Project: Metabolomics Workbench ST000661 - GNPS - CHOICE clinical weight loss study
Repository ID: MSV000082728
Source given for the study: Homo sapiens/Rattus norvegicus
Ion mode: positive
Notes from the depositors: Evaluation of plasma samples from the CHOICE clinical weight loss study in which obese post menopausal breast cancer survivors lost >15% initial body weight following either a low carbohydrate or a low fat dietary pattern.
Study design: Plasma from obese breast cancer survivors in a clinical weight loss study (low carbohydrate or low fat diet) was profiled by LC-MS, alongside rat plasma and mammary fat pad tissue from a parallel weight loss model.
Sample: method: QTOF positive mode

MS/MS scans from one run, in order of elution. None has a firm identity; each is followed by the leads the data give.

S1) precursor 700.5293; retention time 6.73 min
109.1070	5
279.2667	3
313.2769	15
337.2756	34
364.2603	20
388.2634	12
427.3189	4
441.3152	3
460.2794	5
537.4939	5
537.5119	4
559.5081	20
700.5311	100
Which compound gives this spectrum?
A weak lead: PE O-34:3, C39H74NO7P, [M+H]+.
Annotated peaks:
  313.2769 C22H35N+•
  337.2756 C21H37O3+
  364.2603 C18H39NO4P+
  388.2634 C20H39NO4P+
  427.3189 C21H48O6P+
  441.3152 C25H46O4P+
  537.4939 C37H63NO+•
  559.5081 C37H67O3+ (C2H8NO4P lost)
  700.5311 C39H75NO7P+ (precursor)

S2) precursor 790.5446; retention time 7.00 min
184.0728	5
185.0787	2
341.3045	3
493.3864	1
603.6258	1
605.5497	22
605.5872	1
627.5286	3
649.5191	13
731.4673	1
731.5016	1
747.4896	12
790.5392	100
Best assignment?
Ion formula probably C45H77NO8P+. This scan alone may not settle the call.
Annotated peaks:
  184.0728 C5H15NO4P+
  341.3045 C21H41O3+
  605.5497 C39H73O4+ (C6H4NO4P lost)
  731.4673 C42H68O8P+ (C3H9N lost)
  731.5016 C43H72O7P+ (C2H5NO lost)
  747.4896 C42H70NO8P+•
  790.5392 C45H77NO8P+ (precursor)

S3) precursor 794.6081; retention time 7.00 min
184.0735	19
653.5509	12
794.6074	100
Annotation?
Probably PC O-38:5, C46H84NO7P, as [M+H]+.
Annotated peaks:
  184.0735 C5H15NO4P+
  794.6074 C46H85NO7P+ (precursor)

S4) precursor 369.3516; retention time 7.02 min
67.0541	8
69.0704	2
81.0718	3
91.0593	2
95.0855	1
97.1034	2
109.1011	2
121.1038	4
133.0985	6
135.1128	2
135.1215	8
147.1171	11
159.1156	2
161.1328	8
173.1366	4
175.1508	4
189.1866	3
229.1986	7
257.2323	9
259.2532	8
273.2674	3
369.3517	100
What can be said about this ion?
Ion formula probably C27H45+.

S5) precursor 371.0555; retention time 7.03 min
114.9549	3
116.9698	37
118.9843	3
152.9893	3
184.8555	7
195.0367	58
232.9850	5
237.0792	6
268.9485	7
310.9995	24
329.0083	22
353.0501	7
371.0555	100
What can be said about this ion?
Likely metal adduct ion.

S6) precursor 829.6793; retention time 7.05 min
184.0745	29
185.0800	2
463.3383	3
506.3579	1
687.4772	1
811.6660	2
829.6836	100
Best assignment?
Likely formula C47H93N2O7P ([M+H]+, ion C47H94N2O7P+). This scan alone may not settle the call.
Annotated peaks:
  184.0745 C5H15NO4P+
  811.6660 C47H92N2O6P+ (H2O lost)
  829.6836 C47H94N2O7P+ (precursor)

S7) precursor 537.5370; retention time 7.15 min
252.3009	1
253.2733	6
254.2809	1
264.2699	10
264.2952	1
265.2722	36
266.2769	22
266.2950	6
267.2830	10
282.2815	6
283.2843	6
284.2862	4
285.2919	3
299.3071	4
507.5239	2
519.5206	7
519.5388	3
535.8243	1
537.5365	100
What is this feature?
Ion formula probably C34H69N2O2+. This spectrum alone may not be enough to confirm it.

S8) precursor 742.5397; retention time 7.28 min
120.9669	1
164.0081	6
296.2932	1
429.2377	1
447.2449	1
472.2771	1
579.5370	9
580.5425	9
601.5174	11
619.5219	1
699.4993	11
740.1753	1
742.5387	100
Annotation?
Likely formula C39H78NO8P ([M+Na]+, ion C39H78NNaO8P+). Class: Glycerophospholipids.
Annotated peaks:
  164.0081 C2H8NNaO4P+
  429.2377 C20H39NaO6P+
  601.5174 C37H70NaO4+ (C2H8NO4P lost)
  619.5219 C37H73NaO3P+ (C2H5NO5 lost)
  699.4993 C37H73NaO8P+ (C2H5N lost)
  742.5387 C39H78NNaO8P+ (precursor)

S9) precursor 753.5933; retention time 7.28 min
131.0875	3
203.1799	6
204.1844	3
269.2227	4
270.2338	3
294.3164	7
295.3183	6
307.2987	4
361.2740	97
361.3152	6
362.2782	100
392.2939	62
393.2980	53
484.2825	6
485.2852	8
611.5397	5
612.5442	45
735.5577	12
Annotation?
Tentative formulas, best first: C43H82N2O6P+ 0.43. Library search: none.

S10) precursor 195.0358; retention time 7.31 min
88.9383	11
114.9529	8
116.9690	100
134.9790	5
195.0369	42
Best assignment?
Likely inorganic or metal-containing ion.

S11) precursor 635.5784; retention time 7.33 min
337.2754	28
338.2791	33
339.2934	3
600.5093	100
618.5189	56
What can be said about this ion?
Ion formula probably C42H76NaO2+. This ion alone may not settle the call. Some main peaks are unassigned, so the spectrum may be mixed.

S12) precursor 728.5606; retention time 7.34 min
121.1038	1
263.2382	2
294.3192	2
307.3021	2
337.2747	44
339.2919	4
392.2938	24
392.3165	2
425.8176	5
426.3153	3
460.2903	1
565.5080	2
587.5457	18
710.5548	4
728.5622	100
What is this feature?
A weak lead: PE O-36:3, C41H78NO7P, [M+H]+.
Annotated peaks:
  263.2382 C18H31O+
  307.3021 C21H39O+
  337.2747 C21H37O3+
  339.2919 C21H39O3+
  426.3153 C24H45NO3P+
  728.5622 C41H79NO7P+ (precursor)

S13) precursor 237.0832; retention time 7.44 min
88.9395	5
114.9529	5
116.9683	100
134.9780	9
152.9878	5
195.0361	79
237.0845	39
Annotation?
Reads as calcium adduct ion (CaC8H21O3S+).

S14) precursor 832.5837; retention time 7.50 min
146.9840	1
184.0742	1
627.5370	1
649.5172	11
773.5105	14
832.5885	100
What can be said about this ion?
Likely formula C46H84NO8P ([M+Na]+, ion C46H84NNaO8P+). Class: Glycerophospholipids.
Annotated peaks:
  146.9840 C4H4O4P+
  773.5105 C43H75NaO8P+ (C3H9N lost)
  832.5885 C46H84NNaO8P+ (precursor)

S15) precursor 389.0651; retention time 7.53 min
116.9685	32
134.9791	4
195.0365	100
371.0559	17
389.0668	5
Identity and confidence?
Possibly a dimer of the ion at 195.0365. Losses from the precursor: H2O to 371.0559. No confident formula. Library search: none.

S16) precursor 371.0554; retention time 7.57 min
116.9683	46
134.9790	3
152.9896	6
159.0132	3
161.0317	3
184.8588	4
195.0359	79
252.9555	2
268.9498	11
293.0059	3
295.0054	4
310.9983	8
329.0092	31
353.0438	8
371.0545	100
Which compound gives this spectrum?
Likely metal adduct ion.
